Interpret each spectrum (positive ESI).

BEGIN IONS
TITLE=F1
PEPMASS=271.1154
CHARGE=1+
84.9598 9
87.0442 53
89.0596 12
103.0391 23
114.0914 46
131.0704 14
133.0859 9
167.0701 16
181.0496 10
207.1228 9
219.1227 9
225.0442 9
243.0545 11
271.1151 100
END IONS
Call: Ion formula probably C11H20NaO6+. This ion alone may not settle the call. RT = 1.3 min

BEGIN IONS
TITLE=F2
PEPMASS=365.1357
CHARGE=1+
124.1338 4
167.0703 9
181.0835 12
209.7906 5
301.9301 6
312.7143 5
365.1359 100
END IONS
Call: Main product ions: 181.0835 C8H14NaO3+, 167.0703 C9H11O3+. Ion formula probably C20H22NaO5+. RT = 1.3 min

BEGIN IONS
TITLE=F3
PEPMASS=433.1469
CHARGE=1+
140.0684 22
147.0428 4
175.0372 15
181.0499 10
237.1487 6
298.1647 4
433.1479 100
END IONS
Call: No confident match or formula. RT = 1.3 min

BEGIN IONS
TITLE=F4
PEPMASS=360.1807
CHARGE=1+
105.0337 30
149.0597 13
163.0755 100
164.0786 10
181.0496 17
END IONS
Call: [M+NH4]+ of C20H22O5; best candidate, uncertain: Di(propylene glycol) dibenzoate, CC(COCC(C)OC(=O)c1ccccc1)OC(=O)c1ccccc1. Class: Benzene and substituted derivatives. RT = 1.3 min.
Ranked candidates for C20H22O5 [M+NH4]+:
  Di(propylene glycol) dibenzoate, CC(COCC(C)OC(=O)c1ccccc1)OC(=O)c1ccccc1 (61%)
  2-(2-benzoyloxypropoxy)propyl benzoate, CC(COC(=O)c1ccccc1)OCC(C)OC(=O)c1ccccc1 (14%)
  2-(1-benzoyloxypropan-2-yloxy)propyl benzoate, CC(COC(=O)c1ccccc1)OC(C)COC(=O)c1ccccc1 (6%)
  3-(3-benzoyloxypropoxy)propyl benzoate, O=C(OCCCOCCCOC(=O)c1ccccc1)c1ccccc1 (4%)
  not listed (15%)

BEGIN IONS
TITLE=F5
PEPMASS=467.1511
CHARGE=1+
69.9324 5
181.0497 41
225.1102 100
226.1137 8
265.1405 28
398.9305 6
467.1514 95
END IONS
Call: Ion formula probably C20H28NaO11+. A better scan would help confirm this. RT = 1.3 min.
Ranked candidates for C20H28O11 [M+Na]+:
  C=CC1C(OC2OC(CO)C(O)C(O)C2O)OC=C(C(=O)OC)C1C=CCC(=O)OC (13%)
  not listed (87%)

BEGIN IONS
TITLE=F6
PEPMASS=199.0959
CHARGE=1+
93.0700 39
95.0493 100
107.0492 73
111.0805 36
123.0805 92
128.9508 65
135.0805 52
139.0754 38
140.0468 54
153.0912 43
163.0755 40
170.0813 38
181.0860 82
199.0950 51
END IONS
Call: C10H15O4+; most likely C10H14O4 as [M+H]+. No structure assigned. A better scan would help confirm this. RT = 1.3 min

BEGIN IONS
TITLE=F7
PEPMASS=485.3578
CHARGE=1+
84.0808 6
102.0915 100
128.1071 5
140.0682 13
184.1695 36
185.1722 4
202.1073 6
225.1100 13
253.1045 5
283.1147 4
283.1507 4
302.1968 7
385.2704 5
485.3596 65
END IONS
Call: [M+H]+ of C26H48N2O6; a weak lead is CC1(C)CC(OC(=O)CCC(=O)OC2CC(C)(C)N(CCO)C(C)(C)C2)CC(C)(C)N1CCO or something close to it. RT = 1.4 min.
Ranked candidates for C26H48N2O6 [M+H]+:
  CC1(C)CC(OC(=O)CCC(=O)OC2CC(C)(C)N(CCO)C(C)(C)C2)CC(C)(C)N1CCO (39%)
  CCON1C(C)(C)CC(OC(=O)CCC(=O)OC2CC(C)(C)N(OCC)C(C)(C)C2)CC1(C)C (6%)
  not listed (55%)

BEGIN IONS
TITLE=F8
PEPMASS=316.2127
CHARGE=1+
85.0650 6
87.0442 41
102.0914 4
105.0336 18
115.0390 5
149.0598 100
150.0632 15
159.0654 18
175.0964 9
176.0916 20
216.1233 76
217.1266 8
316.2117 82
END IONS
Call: C16H30NO5+; most likely C16H29NO5 as [M+H]+. No structure assigned. A better scan would help confirm this. RT = 1.4 min.
Ranked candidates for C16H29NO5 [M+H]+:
  COC(=O)CCC(=O)OCCN1C(C)(C)CC(O)CC1(C)C (40%)
  C=C(CC(=O)OC)OOCCN1C(C)(C)CC(O)CC1(C)C (5%)
  COC(=O)CCC(=O)OCCN1C(C)(C)CCC(O)C1(C)C (3%)
  not listed (52%)

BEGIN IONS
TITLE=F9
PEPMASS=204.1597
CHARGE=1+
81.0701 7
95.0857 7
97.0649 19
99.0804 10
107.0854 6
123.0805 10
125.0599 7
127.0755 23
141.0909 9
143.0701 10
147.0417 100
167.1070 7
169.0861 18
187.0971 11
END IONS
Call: Fragment formulas: 127.0755 C7H11O2+, 99.0804 C6H11O+, 97.0649 C6H9O+. C10H22NO3+; most likely C10H18O3 as [M+NH4]+. No structure assigned. Some main peaks are unassigned, so the spectrum may be mixed. RT = 1.4 min

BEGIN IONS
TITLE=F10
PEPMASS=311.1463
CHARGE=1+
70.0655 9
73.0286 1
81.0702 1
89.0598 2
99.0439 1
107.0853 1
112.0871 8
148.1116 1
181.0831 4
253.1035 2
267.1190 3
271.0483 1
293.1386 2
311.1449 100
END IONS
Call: Low-mass fragments fit 89.0598 C4H9O2+, 73.0286 C3H5O2+, 70.0655 C4H8N+. RT = 1.4 min

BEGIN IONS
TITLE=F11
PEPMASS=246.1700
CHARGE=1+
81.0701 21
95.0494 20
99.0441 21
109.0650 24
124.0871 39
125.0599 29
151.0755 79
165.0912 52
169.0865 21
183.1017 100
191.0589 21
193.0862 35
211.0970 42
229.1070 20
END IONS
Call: Ion formula probably C12H24NO4+. RT = 1.4 min

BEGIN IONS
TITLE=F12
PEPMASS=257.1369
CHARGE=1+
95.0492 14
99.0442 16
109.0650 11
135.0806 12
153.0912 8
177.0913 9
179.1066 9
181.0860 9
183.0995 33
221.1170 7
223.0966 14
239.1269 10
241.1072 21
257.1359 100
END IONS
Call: Losses from the precursor: H2O to 239.1269, 2 H2O to 221.1170. RT = 1.6 min

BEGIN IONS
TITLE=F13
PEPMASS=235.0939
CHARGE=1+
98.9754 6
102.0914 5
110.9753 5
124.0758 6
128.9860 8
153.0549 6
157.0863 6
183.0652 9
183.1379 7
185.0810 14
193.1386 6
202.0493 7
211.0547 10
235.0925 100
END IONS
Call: Ion formula probably C11H16NaO4+. RT = 1.6 min

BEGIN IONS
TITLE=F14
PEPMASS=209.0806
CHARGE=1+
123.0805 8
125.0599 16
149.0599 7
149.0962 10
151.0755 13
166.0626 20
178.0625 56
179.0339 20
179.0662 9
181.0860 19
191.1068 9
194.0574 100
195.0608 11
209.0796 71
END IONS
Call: Ion formula probably C11H13O4+. RT = 1.7 min

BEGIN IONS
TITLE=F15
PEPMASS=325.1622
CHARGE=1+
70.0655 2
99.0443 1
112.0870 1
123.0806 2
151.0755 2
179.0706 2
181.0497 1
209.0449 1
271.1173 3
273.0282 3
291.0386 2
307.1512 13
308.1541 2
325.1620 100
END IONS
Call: Candidate ion formulas, none certain: C11H26N4O5P+ (score 0.28, explains 73%). Losses from the precursor: H2O to 307.1512. Low-mass fragments fit 70.0655 C4H8N+. RT = 1.8 min

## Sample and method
Organism: Homo sapiens
Instrument: Q Exactive
Sample metadata: extract: ethanol-water (9:1); method: C18 reverse phase, positive ESI, Q Exactive; time: day 4; material: arm skin swab
